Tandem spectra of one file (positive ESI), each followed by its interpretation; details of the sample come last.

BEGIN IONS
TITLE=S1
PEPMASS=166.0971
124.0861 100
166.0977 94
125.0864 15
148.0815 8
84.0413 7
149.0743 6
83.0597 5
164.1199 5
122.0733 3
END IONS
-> Likely formula C8H11N3O ([M+H]+, ion C8H12N3O+). A better scan would help confirm this. Confidence 0.93. Elutes at 9.8 min.
Annotated peaks: m/z 166.0977 C8H12N3O+ (precursor); m/z 124.0861 C6H10N3+ (C2H2O lost); m/z 83.0597 C4H7N2+ (C4H5NO lost)

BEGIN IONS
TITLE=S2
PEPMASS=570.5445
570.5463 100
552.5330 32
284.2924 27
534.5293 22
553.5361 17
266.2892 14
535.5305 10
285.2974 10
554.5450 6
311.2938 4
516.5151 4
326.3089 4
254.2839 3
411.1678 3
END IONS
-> Tentatively the lipid Cer 35:0;O3 (C35H71NO4, [M+H]+). A better scan would help confirm this. Confidence 0.69. Elutes at 9.6 min.
Annotated peaks: m/z 570.5463 C35H72NO4+ (precursor); m/z 552.5330 C35H70NO3+ (H2O lost); m/z 311.2938 C20H39O2+; m/z 284.2924 C18H38NO+; m/z 254.2839 C17H36N+

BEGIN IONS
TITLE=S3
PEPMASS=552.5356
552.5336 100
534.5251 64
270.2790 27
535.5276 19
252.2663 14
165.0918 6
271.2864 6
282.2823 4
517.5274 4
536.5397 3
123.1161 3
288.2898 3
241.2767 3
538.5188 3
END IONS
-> Ion formula C35H70NO3+; adduct and structure open. A better scan would help confirm this. Elutes at 9.8 min.

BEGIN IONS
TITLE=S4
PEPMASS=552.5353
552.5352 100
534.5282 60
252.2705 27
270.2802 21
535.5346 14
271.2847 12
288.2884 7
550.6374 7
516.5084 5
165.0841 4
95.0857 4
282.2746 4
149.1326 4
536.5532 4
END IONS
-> Ion formula C35H70NO3+; adduct and structure open. Elutes at 9.9 min.

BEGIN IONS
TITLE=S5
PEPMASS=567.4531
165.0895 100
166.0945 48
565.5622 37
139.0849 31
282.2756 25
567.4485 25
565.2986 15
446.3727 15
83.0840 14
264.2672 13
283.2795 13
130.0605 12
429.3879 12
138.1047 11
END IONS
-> Best ion formula, uncertain: C36H59N2O3+. A better scan would help confirm this. Elutes at 9.9 min.

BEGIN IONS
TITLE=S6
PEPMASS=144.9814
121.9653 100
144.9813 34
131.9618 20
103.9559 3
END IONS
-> Reads as inorganic or metal-containing ion. Confidence 0.80. Elutes at 9.8 min.

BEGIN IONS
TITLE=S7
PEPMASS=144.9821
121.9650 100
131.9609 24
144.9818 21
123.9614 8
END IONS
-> Reads as inorganic or metal-containing ion. Confidence 0.80. Elutes at 9.6 min.

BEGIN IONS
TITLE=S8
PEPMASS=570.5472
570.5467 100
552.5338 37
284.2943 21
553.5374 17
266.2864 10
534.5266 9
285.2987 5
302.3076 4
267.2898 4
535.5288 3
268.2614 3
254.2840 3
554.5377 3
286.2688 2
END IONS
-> Candidate ion formulas, none certain: C35H72NO4+ 0.90. If right, neutral C35H71NO4, [M+H]+. Under C35H72NO4+: fragments: 552.5338 C35H70NO3+, 284.2943 C18H38NO+, 268.2614 C17H34NO+, 254.2840 C17H36N+. Precursor loses H2O to 552.5338. Elutes at 9.6 min.

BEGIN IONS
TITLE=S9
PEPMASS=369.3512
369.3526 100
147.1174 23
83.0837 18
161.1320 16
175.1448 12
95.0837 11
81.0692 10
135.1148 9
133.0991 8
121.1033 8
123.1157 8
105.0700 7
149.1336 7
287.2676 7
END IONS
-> Fragments with one fitting formula: 161.1320 C12H17+, 123.1157 C9H15+, 105.0700 C8H9+, 81.0692 C6H9+. Elutes at 9.6 min.

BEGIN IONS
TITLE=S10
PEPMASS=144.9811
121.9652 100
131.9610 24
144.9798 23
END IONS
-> Reads as inorganic or metal-containing ion. Confidence 0.80. Elutes at 9.9 min.

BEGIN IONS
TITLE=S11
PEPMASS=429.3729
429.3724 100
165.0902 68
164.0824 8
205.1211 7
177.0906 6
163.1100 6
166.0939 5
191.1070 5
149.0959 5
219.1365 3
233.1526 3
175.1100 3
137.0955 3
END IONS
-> Likely formula C29H48O2 ([M+H]+, ion C29H49O2+). Likely class: Prenol lipids. Confidence 0.73. Elutes at 9.7 min.
Annotated peaks: m/z 429.3724 C29H49O2+ (precursor); m/z 233.1526 C15H21O2+ (C14H28 lost); m/z 219.1365 C14H19O2+; m/z 205.1211 C13H17O2+; m/z 177.0906 C11H13O2+; m/z 165.0902 C10H13O2+; m/z 164.0824 C10H12O2+•; m/z 163.1100 C11H15O+; m/z 149.0959 C10H13O+
Candidates for C29H48O2 [M+H]+, with the chance of each: C=C(C)CCCC(C)CCCC(C)CCCC1(C)CCc2c(C)c(O)c(C)c(C)c2O1 0.30; C=C(C)C(CCC(C)CCCC(C)C)CCC1(C)CCc2c(C)c(O)c(C)c(C)c2O1 0.03; not listed 0.67

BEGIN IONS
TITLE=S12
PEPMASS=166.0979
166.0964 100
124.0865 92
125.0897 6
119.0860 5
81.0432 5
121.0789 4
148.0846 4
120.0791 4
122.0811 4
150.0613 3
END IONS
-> Likely formula C8H11N3O ([M+H]+, ion C8H12N3O+). A better scan would help confirm this. Confidence 0.86. Elutes at 9.8 min.
Annotated peaks: m/z 166.0964 C8H12N3O+ (precursor); m/z 124.0865 C6H10N3+ (C2H2O lost)

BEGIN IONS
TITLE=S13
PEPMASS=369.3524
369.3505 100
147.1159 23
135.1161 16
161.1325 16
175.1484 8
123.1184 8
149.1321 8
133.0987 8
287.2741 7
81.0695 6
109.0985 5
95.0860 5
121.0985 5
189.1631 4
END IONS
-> Ion formula C27H45+; adduct and structure open. May be an in-source fragment. Elutes at 9.7 min.

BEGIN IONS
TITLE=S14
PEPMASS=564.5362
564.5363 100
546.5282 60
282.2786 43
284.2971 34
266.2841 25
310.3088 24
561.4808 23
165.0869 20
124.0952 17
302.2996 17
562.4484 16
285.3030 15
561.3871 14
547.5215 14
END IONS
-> Not annotated. Elutes at 9.7 min.

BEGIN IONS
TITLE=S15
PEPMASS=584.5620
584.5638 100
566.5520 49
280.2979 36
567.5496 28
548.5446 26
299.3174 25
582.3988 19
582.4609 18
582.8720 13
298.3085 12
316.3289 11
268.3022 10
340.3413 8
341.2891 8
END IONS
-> No annotation. Elutes at 9.9 min.

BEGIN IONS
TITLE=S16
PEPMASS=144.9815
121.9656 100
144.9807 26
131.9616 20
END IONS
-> Reads as inorganic or metal-containing ion. Confidence 0.80. Elutes at 9.8 min.

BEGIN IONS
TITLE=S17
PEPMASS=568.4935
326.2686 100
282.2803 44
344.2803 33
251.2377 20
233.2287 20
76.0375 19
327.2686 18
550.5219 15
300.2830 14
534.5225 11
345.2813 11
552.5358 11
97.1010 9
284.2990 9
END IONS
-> Likely formula C34H65NO5 ([M+H]+, ion C34H66NO5+). Elutes at 9.8 min.

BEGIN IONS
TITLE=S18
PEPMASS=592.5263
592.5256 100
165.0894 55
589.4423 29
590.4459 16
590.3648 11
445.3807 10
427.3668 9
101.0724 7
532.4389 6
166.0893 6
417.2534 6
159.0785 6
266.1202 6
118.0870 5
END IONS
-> Best ion formula, uncertain: C37H70NO4+. A better scan would help confirm this. Elutes at 9.6 min.

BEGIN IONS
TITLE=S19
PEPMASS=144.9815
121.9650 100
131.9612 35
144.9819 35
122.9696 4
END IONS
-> Reads as inorganic or metal-containing ion. Confidence 0.80. Elutes at 9.9 min.

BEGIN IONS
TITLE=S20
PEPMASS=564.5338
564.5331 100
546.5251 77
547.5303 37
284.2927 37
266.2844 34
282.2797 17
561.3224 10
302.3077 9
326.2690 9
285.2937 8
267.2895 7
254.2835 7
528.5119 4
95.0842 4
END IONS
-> Ion formula C36H70NO3+; adduct and structure open. Elutes at 9.7 min.

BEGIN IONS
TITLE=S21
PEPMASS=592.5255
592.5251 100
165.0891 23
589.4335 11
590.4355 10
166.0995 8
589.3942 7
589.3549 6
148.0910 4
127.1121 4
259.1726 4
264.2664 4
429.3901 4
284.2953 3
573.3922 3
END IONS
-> Best ion formula, uncertain: C37H70NO4+. A better scan would help confirm this. Elutes at 9.6 min.

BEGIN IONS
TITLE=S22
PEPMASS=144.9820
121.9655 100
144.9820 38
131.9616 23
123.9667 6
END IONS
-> Reads as inorganic or metal-containing ion. Confidence 0.80. Elutes at 9.9 min.

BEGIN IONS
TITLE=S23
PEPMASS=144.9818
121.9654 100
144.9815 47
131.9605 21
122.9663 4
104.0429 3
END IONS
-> Reads as inorganic or metal-containing ion. Confidence 0.80. Elutes at 9.8 min.

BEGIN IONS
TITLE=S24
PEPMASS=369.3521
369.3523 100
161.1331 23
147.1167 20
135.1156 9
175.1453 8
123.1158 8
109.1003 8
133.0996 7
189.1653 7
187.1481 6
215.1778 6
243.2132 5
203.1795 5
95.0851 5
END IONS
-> Fragments with one fitting formula: 147.1167 C11H15+, 135.1156 C10H15+, 133.0996 C10H13+, 123.1158 C9H15+, 109.1003 C8H13+, 95.0851 C7H11+. Elutes at 9.7 min.

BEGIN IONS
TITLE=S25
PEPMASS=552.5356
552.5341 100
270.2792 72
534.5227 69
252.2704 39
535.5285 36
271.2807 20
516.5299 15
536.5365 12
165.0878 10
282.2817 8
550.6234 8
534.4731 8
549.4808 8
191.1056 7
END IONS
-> Probably Cer 35:1;O2, C35H69NO3, as [M+H]+. Confidence 0.75. Elutes at 9.8 min.
Annotated peaks: m/z 552.5341 C35H70NO3+ (precursor); m/z 534.5227 C35H68NO2+ (H2O lost); m/z 270.2792 C17H36NO+

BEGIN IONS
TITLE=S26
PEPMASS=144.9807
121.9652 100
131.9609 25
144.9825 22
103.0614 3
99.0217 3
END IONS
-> Reads as inorganic or metal-containing ion. Confidence 0.80. Elutes at 9.6 min.

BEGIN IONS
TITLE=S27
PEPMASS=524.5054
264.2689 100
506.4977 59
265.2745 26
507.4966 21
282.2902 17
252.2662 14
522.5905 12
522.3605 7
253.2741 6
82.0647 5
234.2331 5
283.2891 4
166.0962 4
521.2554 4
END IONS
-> Ion formula C33H66NO3+; adduct and structure open. Elutes at 9.6 min.

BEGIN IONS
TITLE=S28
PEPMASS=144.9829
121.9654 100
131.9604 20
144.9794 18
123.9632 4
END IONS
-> Reads as inorganic or metal-containing ion. Confidence 0.80. Elutes at 9.6 min.

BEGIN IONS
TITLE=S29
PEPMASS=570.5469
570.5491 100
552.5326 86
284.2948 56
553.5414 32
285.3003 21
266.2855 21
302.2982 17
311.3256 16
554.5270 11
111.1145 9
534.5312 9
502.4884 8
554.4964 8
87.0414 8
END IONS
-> Candidate ion formulas, none certain: C35H72NO4+ 0.86. If right, neutral C35H71NO4, [M+H]+. Under C35H72NO4+: assigned ions: 552.5326 C35H70NO3+, 284.2948 C18H38NO+. Precursor loses H2O to 552.5326. Elutes at 9.6 min.

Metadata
Sample origin: Homo sapiens
Acquired on: maXis impact HD
Study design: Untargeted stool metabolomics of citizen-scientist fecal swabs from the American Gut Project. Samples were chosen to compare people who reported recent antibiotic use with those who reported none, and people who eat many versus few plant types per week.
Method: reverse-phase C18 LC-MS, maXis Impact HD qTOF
Extract: 90% ethanol-water
Material: stool (fecal swab)
Project: American Gut Phase 1 - Metabolomics
